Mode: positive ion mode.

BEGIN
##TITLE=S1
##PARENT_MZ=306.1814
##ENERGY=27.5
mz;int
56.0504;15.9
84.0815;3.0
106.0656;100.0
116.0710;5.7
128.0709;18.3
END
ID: Tentative composition C16H24N3O3+. Estimated probability 0.65.
Assigned peaks: 128.0709 = C6H10NO2+ (loss of C10H14N2O); 116.0710 = C5H10NO2+ (loss of C11H14N2O); 106.0656 = C7H8N+; 56.0504 = C3H6N+

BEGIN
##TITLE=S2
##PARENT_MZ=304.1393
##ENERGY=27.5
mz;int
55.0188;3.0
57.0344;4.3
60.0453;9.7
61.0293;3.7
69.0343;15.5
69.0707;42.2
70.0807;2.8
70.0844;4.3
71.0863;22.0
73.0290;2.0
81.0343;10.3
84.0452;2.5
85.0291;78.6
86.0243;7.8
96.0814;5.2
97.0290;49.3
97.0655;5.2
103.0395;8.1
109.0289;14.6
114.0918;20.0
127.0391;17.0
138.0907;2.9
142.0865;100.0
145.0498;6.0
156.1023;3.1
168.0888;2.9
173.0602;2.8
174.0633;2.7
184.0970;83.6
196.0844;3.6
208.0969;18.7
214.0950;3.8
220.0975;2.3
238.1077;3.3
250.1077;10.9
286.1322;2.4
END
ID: Ion C13H22NO7+, likely [M+H]+ of C13H21NO7; structure open. Estimated probability 0.81.
Assigned peaks: 250.1077 = C13H16NO4+ (loss of 3 H2O); 208.0969 = C11H14NO3+ (loss of C2H8O4); 184.0970 = C9H14NO3+ (loss of C4H8O4); 145.0498 = C6H9O4+ (loss of C7H13NO3); 142.0865 = C7H12NO2+ (loss of C6H10O5); 127.0391 = C6H7O3+ (loss of C7H15NO4); 114.0918 = C6H12NO+ (loss of C7H10O6); 109.0289 = C6H5O2+ (loss of C7H17NO5); 103.0395 = C4H7O3+; 97.0655 = C6H9O+; 97.0290 = C5H5O2+; 96.0814 = C6H10N+; 86.0243 = C3H4NO2+; 85.0291 = C4H5O2+; 81.0343 = C5H5O+; 71.0863 = C5H11+; 69.0707 = C5H9+; 69.0343 = C4H5O+; 60.0453 = C2H6NO+; 57.0344 = C3H5O+

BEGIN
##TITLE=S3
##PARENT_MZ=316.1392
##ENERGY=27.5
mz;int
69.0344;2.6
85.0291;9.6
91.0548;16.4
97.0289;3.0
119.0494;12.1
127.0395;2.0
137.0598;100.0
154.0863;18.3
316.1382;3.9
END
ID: Tentatively NCCc1ccc(O)c(OC2OC(CO)C(O)C(O)C2O)c1 or a related isomer (C14H21NO7, [M+H]+). Estimated probability 0.52.
Possible structures for C14H21NO7 [M+H]+ (probability): 0.34 NCCc1ccc(O)c(OC2OC(CO)C(O)C(O)C2O)c1; 0.66 none of these
Assigned peaks: 316.1382 = C14H22NO7+ (precursor); 154.0863 = C8H12NO2+ (loss of C6H10O5); 137.0598 = C8H9O2+ (loss of C6H13NO5); 119.0494 = C8H7O+ (loss of C6H15NO6); 91.0548 = C7H7+; 85.0291 = C4H5O2+

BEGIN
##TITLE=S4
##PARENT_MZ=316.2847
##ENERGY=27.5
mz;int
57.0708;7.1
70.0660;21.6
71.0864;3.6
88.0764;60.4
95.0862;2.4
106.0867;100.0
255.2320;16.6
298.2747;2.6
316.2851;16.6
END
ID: [M+H]+ of C18H37NO3; probably N,N-bis(2-hydroxyethyl)tetradecanamide, CCCCCCCCCCCCCC(=O)N(CCO)CCO or a near isomer. Estimated probability 0.73.
Possible structures for C18H37NO3 [M+H]+ (probability): 0.73 N,N-bis(2-hydroxyethyl)tetradecanamide, CCCCCCCCCCCCCC(=O)N(CCO)CCO; 0.27 none of these
Assigned peaks: 316.2851 = C18H38NO3+ (precursor); 255.2320 = C16H31O2+ (loss of C2H7NO); 106.0867 = C4H12NO2+; 88.0764 = C4H10NO+; 70.0660 = C4H8N+; 57.0708 = C4H9+

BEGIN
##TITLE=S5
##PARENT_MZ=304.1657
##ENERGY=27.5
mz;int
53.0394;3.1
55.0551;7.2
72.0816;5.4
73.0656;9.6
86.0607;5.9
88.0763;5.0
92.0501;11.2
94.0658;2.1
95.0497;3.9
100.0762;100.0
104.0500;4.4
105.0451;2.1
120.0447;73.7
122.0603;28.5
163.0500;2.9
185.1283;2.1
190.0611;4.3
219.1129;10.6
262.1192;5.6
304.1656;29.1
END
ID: Ion C16H22N3O3+, likely [M+H]+ of C16H21N3O3; structure open. Estimated probability 0.87.
Assigned peaks: 304.1656 = C16H22N3O3+ (precursor); 262.1192 = C13H16N3O3+ (loss of C3H6); 219.1129 = C12H15N2O2+ (loss of C4H7NO); 190.0611 = C9H8N3O2+ (loss of C7H14O); 122.0603 = C7H8NO+ (loss of C9H14N2O2); 120.0447 = C7H6NO+ (loss of C9H16N2O2); 104.0500 = C7H6N+; 100.0762 = C5H10NO+; 92.0501 = C6H6N+; 88.0763 = C4H10NO+; 86.0607 = C4H8NO+; 73.0656 = C4H9O+; 72.0816 = C4H10N+; 55.0551 = C4H7+

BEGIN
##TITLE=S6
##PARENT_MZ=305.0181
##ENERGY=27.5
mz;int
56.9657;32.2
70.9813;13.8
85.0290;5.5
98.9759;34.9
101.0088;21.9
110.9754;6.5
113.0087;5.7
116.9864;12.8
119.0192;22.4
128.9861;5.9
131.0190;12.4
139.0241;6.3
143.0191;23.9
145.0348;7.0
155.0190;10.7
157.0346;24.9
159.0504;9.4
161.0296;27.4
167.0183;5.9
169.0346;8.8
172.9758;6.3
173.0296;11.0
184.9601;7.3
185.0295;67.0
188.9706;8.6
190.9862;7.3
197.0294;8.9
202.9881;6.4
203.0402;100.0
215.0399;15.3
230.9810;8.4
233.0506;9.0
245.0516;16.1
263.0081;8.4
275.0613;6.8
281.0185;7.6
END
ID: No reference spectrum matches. Candidate ion formulas, none certain: C7H15O9P2+, score 0.09. Low-mass fragments fit 85.0290 C4H5O2+.

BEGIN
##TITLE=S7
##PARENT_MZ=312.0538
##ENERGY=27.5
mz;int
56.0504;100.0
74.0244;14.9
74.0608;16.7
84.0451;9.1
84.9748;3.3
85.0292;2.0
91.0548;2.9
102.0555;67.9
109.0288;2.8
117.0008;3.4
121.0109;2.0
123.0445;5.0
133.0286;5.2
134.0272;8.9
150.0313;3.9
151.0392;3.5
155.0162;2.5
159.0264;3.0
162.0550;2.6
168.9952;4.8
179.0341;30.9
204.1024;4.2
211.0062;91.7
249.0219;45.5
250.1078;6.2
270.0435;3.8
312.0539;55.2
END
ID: Ion C13H14NO6S+, likely [M+H]+ of C13H13NO6S; structure open. Estimated probability 0.79.
Assigned peaks: 312.0539 = C13H14NO6S+ (precursor); 249.0219 = C12H9O4S+ (loss of CH5NO2); 211.0062 = C9H7O4S+ (loss of C4H7NO2); 204.1024 = C12H14NO2+ (loss of CO4S); 179.0341 = C9H7O4+ (loss of C4H7NO2S); 168.9952 = C7H5O3S+ (loss of C6H9NO3); 134.0272 = C4H8NO2S+ (loss of C9H6O4); 133.0286 = C8H5O2+ (loss of C5H9NO4S); 123.0445 = C7H7O2+ (loss of C6H7NO4S); 102.0555 = C4H8NO2+; 84.0451 = C4H6NO+; 74.0608 = C3H8NO+; 74.0244 = C2H4NO2+; 56.0504 = C3H6N+

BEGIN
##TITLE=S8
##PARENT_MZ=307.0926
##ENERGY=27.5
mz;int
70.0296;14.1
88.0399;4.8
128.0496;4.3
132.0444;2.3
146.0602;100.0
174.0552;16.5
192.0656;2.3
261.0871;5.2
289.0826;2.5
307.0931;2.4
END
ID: Tentatively 2-oxindole-3-acetyl-aspartic acid, O=C(O)CC(NC(=O)CC1C(=O)Nc2ccccc21)C(=O)O (C14H14N2O6, [M+H]+). Estimated probability 0.68.
Possible structures for C14H14N2O6 [M+H]+ (probability): 0.68 2-oxindole-3-acetyl-aspartic acid, O=C(O)CC(NC(=O)CC1C(=O)Nc2ccccc21)C(=O)O; 0.32 none of these
Assigned peaks: 307.0931 = C14H15N2O6+ (precursor); 261.0871 = C13H13N2O4+ (loss of CH2O2); 174.0552 = C10H8NO2+ (loss of C4H7NO4); 146.0602 = C9H8NO+ (loss of C5H7NO5); 128.0496 = C9H6N+ (loss of C5H9NO6); 88.0399 = C3H6NO2+; 70.0296 = C3H4NO+

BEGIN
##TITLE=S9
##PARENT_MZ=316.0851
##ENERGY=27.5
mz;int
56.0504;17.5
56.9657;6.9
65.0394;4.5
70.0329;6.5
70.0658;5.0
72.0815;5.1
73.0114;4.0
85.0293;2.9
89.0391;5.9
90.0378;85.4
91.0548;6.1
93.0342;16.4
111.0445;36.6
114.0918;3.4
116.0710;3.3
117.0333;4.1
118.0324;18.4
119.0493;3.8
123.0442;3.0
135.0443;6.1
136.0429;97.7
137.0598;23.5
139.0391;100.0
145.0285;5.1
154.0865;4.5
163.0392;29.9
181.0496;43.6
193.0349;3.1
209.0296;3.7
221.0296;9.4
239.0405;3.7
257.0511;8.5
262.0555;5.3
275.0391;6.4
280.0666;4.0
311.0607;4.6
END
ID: Ion C13H18NO6S+, likely [M+H]+ of C13H17NO6S; structure open. Likely class: Carboxylic acids and derivatives. Estimated probability 0.81.
Assigned peaks: 181.0496 = C9H9O4+ (loss of C4H9NO2S); 163.0392 = C9H7O3+ (loss of C4H11NO3S); 154.0865 = C8H12NO2+ (loss of C5H6O4S); 145.0285 = C9H5O2+ (loss of C4H13NO4S); 139.0391 = C7H7O3+ (loss of C6H11NO3S); 137.0598 = C8H9O2+ (loss of C5H9NO4S); 136.0429 = C4H10NO2S+ (loss of C9H8O4); 135.0443 = C8H7O2+ (loss of C5H11NO4S); 118.0324 = C4H8NOS+ (loss of C9H10O5); 117.0333 = C8H5O+ (loss of C5H13NO5S); 111.0445 = C6H7O2+; 93.0342 = C6H5O+; 91.0548 = C7H7+; 90.0378 = C3H8NS+; 89.0391 = C7H5+; 73.0114 = C3H5S+; 72.0815 = C4H10N+; 70.0658 = C4H8N+; 65.0394 = C5H5+; 56.0504 = C3H6N+

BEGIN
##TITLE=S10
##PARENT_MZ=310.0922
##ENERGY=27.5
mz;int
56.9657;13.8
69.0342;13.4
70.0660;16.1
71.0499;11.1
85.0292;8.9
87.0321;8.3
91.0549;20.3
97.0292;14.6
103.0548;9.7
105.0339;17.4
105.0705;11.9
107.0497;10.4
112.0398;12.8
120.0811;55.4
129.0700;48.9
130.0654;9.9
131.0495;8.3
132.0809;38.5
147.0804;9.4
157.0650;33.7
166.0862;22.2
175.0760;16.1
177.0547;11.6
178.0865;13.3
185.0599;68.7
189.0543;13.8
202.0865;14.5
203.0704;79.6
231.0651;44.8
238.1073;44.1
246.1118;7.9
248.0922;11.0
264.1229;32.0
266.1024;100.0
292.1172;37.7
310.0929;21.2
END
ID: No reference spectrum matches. Candidate ion formulas, none certain: C14H16NO7+, score 0.83. Under C14H16NO7+: assigned ions: 266.1024 C13H16NO5+, 248.0922 C13H14NO4+, 238.1073 C12H16NO4+, 231.0651 C13H11O4+, 203.0704 C12H11O3+, 202.0865 C12H12NO2+, 189.0543 C11H9O3+, 185.0599 C12H9O2+, 178.0865 C10H12NO2+, 177.0547 C10H9O3+, 175.0760 C11H11O2+, 166.0862 C9H12NO2+, 157.0650 C11H9O+, 147.0804 C10H11O+, 132.0809 C9H10N+, 131.0495 C9H7O+, 130.0654 C9H8N+, 129.0700 C10H9+, 120.0811 C8H10N+, 112.0398 C5H6NO2+, 107.0497 C7H7O+, 105.0705 C8H9+, 105.0339 C7H5O+, 103.0548 C8H7+, 97.0292 C5H5O2+, 91.0549 C7H7+, 85.0292 C4H5O2+, 71.0499 C4H7O+, 70.0660 C4H8N+, 69.0342 C4H5O+. Precursor loses CO2 to 266.1024.

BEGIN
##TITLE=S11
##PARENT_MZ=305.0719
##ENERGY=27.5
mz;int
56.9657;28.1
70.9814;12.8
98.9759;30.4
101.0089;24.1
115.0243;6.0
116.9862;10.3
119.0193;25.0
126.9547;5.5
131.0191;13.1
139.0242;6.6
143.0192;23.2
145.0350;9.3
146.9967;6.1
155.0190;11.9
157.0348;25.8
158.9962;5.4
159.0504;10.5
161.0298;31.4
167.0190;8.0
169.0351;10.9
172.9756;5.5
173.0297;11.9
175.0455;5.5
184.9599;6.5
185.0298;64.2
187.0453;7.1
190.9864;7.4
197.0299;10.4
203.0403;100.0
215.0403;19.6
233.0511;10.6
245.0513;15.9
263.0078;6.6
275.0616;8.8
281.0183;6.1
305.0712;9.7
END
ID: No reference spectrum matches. No confident formula. Precursor loses C2H4O2 to 245.0513, C5H8O4 to 173.0297, C6H10O5 to 143.0192.

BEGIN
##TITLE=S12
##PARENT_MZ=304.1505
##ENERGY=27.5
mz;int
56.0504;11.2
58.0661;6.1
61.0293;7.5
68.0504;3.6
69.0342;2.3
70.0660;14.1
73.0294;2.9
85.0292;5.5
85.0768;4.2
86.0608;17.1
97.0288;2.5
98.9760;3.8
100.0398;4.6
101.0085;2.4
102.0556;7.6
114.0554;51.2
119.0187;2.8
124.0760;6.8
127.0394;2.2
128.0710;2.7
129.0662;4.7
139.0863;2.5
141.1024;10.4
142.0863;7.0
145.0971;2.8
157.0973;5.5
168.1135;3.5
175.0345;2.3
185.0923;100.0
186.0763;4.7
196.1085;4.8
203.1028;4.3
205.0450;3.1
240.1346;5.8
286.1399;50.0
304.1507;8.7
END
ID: Likely Nicotianamine, NC(CCNC(CCN1CCC1C(=O)O)C(=O)O)C(=O)O (C12H21N3O6, [M+H]+). Estimated probability 0.74.
Possible structures for C12H21N3O6 [M+H]+ (probability): 0.74 Nicotianamine, NC(CCNC(CCN1CCC1C(=O)O)C(=O)O)C(=O)O; 0.26 none of these
Assigned peaks: 304.1507 = C12H22N3O6+ (precursor); 286.1399 = C12H20N3O5+ (loss of H2O); 240.1346 = C11H18N3O3+ (loss of CH2O2 + H2O); 203.1028 = C8H15N2O4+ (loss of C4H7NO2); 196.1085 = C9H14N3O2+ (loss of C3H8O4); 186.0763 = C8H12NO4+ (*C(CCN1CCC1C(=O)O)C(=O)O); 185.0923 = C8H13N2O3+ (loss of C4H9NO3); 157.0973 = C7H13N2O2+ (loss of C5H9NO4); 142.0863 = C7H12NO2+ (loss of C5H10N2O4); 141.1024 = C7H13N2O+ (loss of C5H9NO5); 129.0662 = C5H9N2O2+ (loss of C7H13NO4); 124.0760 = C7H10NO+ (loss of C5H12N2O5); 114.0554 = C5H8NO2+ (*CN1CCC1C(=O)O); 102.0556 = C4H8NO2+; 100.0398 = C4H6NO2+; 86.0608 = C4H8NO+; 85.0768 = C4H9N2+; 85.0292 = C4H5O2+; 70.0660 = C4H8N+; 61.0293 = C2H5O2+; 58.0661 = C3H8N+; 56.0504 = C3H6N+

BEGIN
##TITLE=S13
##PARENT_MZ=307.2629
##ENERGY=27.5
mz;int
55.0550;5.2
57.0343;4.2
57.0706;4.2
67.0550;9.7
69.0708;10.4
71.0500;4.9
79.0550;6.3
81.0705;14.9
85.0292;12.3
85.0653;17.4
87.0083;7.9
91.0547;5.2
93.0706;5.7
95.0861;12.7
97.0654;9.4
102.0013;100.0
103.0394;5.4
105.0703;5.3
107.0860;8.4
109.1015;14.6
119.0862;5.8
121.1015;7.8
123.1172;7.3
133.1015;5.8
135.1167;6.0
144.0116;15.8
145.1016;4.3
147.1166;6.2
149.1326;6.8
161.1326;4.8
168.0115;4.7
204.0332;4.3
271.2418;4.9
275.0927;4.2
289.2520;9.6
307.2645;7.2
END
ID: Ion C20H35O2+, likely [M+H]+ of C20H34O2; structure open. Much of the strong signal is not assigned to this ion.

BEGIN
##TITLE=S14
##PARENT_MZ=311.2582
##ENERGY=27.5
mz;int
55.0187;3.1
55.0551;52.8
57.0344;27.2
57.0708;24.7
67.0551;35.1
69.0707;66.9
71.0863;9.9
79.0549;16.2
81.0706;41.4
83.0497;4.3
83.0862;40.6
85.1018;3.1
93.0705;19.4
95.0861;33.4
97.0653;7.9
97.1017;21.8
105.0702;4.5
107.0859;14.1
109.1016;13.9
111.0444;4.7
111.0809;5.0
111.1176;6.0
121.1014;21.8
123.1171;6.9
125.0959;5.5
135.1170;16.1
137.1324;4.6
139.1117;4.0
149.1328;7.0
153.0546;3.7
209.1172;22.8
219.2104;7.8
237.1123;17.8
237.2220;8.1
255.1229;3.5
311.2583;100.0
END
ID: A weak lead: MG 16:1, C19H36O4, [M+H-H2O]+. Estimated probability 0.52.
Assigned peaks: 311.2583 = C19H35O3+ (precursor); 237.2220 = C16H29O+ (loss of C3H6O2); 219.2104 = C16H27+ (loss of C3H8O3); 149.1328 = C11H17+ (loss of C8H18O3); 139.1117 = C9H15O+ (loss of C10H20O2); 137.1324 = C10H17+ (loss of C9H18O3); 135.1170 = C10H15+ (loss of C9H20O3); 125.0959 = C8H13O+ (loss of C11H22O2); 123.1171 = C9H15+ (loss of C10H20O3); 121.1014 = C9H13+ (loss of C10H22O3); 111.1176 = C8H15+; 111.0809 = C7H11O+; 111.0444 = C6H7O2+; 109.1016 = C8H13+; 107.0859 = C8H11+; 105.0702 = C8H9+; 97.1017 = C7H13+; 97.0653 = C6H9O+; 95.0861 = C7H11+; 93.0705 = C7H9+; 85.1018 = C6H13+; 83.0862 = C6H11+; 83.0497 = C5H7O+; 81.0706 = C6H9+; 79.0549 = C6H7+; 71.0863 = C5H11+; 69.0707 = C5H9+; 67.0551 = C5H7+; 57.0708 = C4H9+; 57.0344 = C3H5O+; 55.0551 = C4H7+; 55.0187 = C3H3O+

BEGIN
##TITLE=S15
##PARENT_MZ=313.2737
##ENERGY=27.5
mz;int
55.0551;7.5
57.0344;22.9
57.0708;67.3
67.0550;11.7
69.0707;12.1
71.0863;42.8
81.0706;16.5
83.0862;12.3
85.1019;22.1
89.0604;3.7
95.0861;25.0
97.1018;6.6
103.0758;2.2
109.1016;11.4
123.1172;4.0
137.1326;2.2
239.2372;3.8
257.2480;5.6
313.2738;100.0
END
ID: Likely the lipid MG 16:0 (C19H38O4, [M+H-H2O]+). Estimated probability 0.84.
Assigned peaks: 313.2738 = C19H37O3+ (precursor); 257.2480 = C16H33O2+ (loss of C3H4O); 239.2372 = C16H31O+ (loss of C3H6O2); 123.1172 = C9H15+ (loss of C10H22O3); 109.1016 = C8H13+; 97.1018 = C7H13+; 95.0861 = C7H11+; 85.1019 = C6H13+; 83.0862 = C6H11+; 81.0706 = C6H9+; 71.0863 = C5H11+; 69.0707 = C5H9+; 67.0550 = C5H7+; 57.0708 = C4H9+; 57.0344 = C3H5O+; 55.0551 = C4H7+

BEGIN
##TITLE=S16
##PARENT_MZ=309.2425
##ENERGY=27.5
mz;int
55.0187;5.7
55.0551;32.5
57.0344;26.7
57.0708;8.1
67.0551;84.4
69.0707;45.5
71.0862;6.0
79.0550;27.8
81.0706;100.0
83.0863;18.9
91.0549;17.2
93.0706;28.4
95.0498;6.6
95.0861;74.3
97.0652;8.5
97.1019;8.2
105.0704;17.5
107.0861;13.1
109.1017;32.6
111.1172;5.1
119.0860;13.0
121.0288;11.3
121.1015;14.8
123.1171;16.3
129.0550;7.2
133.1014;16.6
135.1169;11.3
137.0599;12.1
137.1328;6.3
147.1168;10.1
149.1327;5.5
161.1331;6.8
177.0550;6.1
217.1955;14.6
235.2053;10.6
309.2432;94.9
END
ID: A weak lead: MG 16:2, C19H34O4, [M+H-H2O]+. Estimated probability 0.57.
Assigned peaks: 309.2432 = C19H33O3+ (precursor); 235.2053 = C16H27O+ (loss of C3H6O2); 217.1955 = C16H25+ (loss of C3H8O3); 161.1331 = C12H17+ (loss of C7H16O3); 149.1327 = C11H17+ (loss of C8H16O3); 147.1168 = C11H15+ (loss of C8H18O3); 137.1328 = C10H17+ (loss of C9H16O3); 137.0599 = C8H9O2+ (loss of C11H24O); 135.1169 = C10H15+ (loss of C9H18O3); 133.1014 = C10H13+ (loss of C9H20O3); 129.0550 = C6H9O3+ (loss of C13H24); 123.1171 = C9H15+ (loss of C10H18O3); 121.1015 = C9H13+ (loss of C10H20O3); 121.0288 = C7H5O2+ (loss of C12H28O); 119.0860 = C9H11+ (loss of C10H22O3); 111.1172 = C8H15+ (loss of C11H18O3); 109.1017 = C8H13+; 107.0861 = C8H11+; 105.0704 = C8H9+; 97.1019 = C7H13+; 97.0652 = C6H9O+; 95.0861 = C7H11+; 95.0498 = C6H7O+; 93.0706 = C7H9+; 91.0549 = C7H7+; 83.0863 = C6H11+; 81.0706 = C6H9+; 79.0550 = C6H7+; 71.0862 = C5H11+; 69.0707 = C5H9+; 67.0551 = C5H7+; 57.0708 = C4H9+; 57.0344 = C3H5O+; 55.0551 = C4H7+; 55.0187 = C3H3O+

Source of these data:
Organism listed for the study: Adiantum capillus-veneris
MS platform: Q Exactive
Title: Reference metabolome of Adiantum capillus-veneris, several tissues, redundant spectra removed
